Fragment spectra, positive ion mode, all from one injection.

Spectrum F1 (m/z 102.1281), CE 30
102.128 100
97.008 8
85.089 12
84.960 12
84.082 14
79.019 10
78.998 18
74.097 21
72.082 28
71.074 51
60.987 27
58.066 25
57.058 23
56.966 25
Best ion formula, uncertain: C6H16N+. A better scan would help confirm this. The spectrum may be mixed. Eluted at 37 s.

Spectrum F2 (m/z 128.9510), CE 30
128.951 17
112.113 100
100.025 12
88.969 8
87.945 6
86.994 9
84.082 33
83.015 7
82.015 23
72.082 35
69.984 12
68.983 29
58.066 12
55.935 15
No formula scored well. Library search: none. The spectrum may be mixed. Eluted at 41 s.

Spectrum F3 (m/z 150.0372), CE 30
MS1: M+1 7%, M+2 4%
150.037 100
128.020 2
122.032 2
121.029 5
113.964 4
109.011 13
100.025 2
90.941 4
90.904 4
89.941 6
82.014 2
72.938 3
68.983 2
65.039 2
Ion formula C8H8NS+; adduct and structure open. Eluted at 33 s.

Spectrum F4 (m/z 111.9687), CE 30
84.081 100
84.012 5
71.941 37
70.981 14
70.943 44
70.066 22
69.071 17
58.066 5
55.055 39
No formula scored well. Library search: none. The spectrum may be mixed. Eluted at 38 s.

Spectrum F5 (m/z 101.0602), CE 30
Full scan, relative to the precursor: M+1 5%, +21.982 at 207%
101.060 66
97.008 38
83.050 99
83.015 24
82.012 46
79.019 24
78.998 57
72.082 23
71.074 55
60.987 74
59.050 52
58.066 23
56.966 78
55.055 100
Mass differences fit H2O to 83.050, C2H2O to 59.050, CH2O2 to 55.055. Fragments with one fitting formula: 83.050 C5H7O+, 59.050 C3H7O+. No formula scored well. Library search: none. Eluted at 38 s.

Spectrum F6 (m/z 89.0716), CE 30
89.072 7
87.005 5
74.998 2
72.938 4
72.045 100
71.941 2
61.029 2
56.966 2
C3H9N2O+; most likely C3H8N2O as [M+H]+. No structure assigned. Confidence 0.79. The spectrum may be mixed. Eluted at 31 s.
Assigned peaks: m/z 72.045 C3H6NO+ loss of NH3; m/z 89.072 C3H9N2O+ (precursor)
Candidates for C3H8N2O [M+H]+, with the chance of each: 1,1-Dimethylurea, CN(C)C(N)=O, p=7%; beta-alaninamide, NCCC(N)=O, p=7%; not listed, p=86%

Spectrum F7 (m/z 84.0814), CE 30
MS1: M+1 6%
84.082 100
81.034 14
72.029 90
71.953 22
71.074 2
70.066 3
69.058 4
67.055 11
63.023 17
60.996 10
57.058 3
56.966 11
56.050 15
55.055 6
Mass differences fit NH3 to 67.055, C2H4 to 56.050. Fragments with one fitting formula: 67.055 C5H7+, 55.055 C4H7+. No formula scored well. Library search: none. Eluted at 42 s.

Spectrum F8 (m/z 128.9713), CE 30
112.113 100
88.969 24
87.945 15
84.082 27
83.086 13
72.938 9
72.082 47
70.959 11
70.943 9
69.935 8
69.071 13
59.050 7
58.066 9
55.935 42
No formula scored well. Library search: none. The spectrum may be mixed. Eluted at 33 s.

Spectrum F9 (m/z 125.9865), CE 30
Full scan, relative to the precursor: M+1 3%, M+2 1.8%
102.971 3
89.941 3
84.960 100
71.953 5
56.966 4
Likely inorganic or metal-containing ion. Confidence 0.65. Eluted at 34 s.

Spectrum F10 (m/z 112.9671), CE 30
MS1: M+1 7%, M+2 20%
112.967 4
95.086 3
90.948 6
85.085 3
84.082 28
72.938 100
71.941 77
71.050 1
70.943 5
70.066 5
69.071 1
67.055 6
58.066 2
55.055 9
Likely inorganic or metal-containing ion. Confidence 0.80. Eluted at 36 s.

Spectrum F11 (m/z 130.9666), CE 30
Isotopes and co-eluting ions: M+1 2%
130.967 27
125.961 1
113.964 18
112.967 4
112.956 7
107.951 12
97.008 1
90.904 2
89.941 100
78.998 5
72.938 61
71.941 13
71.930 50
Likely inorganic or metal-containing ion. Confidence 0.80. Eluted at 34 s.

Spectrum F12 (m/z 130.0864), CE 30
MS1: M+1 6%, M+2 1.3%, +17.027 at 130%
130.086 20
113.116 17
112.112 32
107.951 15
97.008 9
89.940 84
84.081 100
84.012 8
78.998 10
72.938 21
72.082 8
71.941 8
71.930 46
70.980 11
C6H12NO2+; most likely C6H11NO2 as [M+H]+. No structure assigned. Much of the strong signal is not assigned to this ion. Eluted at 43 s.

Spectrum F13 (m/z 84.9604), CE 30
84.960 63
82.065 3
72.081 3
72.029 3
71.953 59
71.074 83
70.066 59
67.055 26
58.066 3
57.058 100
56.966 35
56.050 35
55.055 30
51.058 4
Likely inorganic or metal-containing ion. A better scan would help confirm this. Confidence 0.78. The spectrum may be mixed. Eluted at 40 s.

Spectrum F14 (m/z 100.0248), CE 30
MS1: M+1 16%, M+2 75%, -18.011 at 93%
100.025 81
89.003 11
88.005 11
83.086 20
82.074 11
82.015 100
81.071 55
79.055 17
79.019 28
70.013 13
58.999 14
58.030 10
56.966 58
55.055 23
Mass differences fit H2O to 82.015. No formula scored well. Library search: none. Eluted at 39 s.

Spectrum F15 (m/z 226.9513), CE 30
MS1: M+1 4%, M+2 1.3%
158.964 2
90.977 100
Reads as salt cluster ion (C3H3O6Na4+). Confidence 0.97. Eluted at 44 s.

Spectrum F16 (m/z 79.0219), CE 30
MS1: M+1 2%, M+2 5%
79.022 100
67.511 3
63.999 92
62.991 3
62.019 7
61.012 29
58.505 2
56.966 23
Best ion formula, uncertain: C2H7OS+. Confidence 0.90. Eluted at 38 s.
Assigned peaks: m/z 61.012 C2H5S+ loss of H2O; m/z 79.022 C2H7OS+ (precursor)
Candidates for C2H6OS [M+H]+, with the chance of each: Dimethyl sulfoxide, C[S+](C)[O-], p=40%; 2-Mercaptoethanol, OCCS, p=4%; not listed, p=56%

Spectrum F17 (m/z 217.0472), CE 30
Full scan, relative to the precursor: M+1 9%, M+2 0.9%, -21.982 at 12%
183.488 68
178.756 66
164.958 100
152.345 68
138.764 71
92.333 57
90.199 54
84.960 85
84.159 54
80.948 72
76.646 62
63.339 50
Best ion formula, uncertain: C5H14O7P+. Much of the strong signal is not assigned to this ion. Eluted at 43 s.

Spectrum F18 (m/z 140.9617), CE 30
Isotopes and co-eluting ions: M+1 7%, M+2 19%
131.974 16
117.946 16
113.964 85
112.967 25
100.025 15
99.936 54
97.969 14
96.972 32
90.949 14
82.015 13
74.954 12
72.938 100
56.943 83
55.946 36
Likely inorganic or metal-containing ion. Confidence 0.80. Eluted at 36 s.

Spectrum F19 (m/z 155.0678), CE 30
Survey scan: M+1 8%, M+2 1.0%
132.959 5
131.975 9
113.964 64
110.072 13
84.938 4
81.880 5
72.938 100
Ion formula C6H12NaO3+; adduct and structure open. This ion alone may not settle the call. Much of the strong signal is not assigned to this ion. Eluted at 44 s.

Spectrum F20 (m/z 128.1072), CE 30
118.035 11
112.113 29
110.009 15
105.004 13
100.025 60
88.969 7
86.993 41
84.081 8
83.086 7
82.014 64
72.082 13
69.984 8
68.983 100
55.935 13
Ion formula C7H14NO+; adduct and structure open. A better scan would help confirm this. Much of the strong signal is not assigned to this ion. The spectrum may be mixed. Eluted at 41 s.

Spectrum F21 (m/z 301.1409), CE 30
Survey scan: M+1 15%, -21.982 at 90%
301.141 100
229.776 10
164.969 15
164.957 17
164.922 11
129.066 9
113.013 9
Ion formula C16H22NaO4+; adduct and structure open. This ion alone may not settle the call. Eluted at 43 s.

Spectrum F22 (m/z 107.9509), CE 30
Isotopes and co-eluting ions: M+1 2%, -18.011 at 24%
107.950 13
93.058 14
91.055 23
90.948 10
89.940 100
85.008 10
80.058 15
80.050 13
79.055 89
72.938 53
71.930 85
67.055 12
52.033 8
Reads as iron adduct ion (FeH4O3+). Confidence 0.97. Eluted at 41 s.

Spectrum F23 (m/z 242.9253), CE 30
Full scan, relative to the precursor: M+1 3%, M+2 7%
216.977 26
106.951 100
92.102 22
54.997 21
Likely inorganic or metal-containing ion. Confidence 0.65. Eluted at 46 s.

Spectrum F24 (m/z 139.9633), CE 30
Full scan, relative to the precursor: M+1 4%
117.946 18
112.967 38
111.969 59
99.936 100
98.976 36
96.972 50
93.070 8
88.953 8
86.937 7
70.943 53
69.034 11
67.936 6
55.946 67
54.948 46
Likely inorganic or metal-containing ion. Confidence 0.80. Eluted at 33 s.

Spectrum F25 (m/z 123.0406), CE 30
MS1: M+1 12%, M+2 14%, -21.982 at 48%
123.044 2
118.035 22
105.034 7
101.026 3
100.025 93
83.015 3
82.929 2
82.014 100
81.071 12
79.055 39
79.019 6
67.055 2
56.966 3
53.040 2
Reads as magnesium adduct ion (MgC4H7N2O+). Confidence 0.75. Eluted at 38 s.

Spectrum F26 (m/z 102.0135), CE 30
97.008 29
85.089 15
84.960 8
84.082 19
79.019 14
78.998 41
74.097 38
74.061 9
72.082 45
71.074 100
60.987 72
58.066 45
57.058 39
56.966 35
No formula scored well. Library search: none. The spectrum may be mixed. Eluted at 34 s.

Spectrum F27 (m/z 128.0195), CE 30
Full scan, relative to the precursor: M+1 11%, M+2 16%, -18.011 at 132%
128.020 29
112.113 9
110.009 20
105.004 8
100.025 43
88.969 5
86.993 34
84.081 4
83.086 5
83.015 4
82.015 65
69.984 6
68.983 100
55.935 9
Reads as magnesium adduct ion (MgC3H6NO3+). Confidence 0.56. Eluted at 40 s.

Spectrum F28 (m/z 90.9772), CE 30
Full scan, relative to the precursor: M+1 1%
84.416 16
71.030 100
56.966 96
Likely inorganic or metal-containing ion. Confidence 0.80. Eluted at 45 s.

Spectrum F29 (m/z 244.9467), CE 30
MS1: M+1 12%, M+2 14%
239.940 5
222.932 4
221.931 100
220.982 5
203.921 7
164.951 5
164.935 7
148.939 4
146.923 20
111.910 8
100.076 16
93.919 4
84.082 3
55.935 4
Likely inorganic or metal-containing ion. Confidence 0.80. Eluted at 39 s.

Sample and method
Organism: Homo sapiens
MS platform: Thermo Q Exactive Orbitrap
This injection: method: positive mode, reversed phase; time: 24 h; strain: T24 bladder cancer cell line; material: cultured cells; treatment: Hypoxia plus glucose restriction; sample source: T24 cells
Data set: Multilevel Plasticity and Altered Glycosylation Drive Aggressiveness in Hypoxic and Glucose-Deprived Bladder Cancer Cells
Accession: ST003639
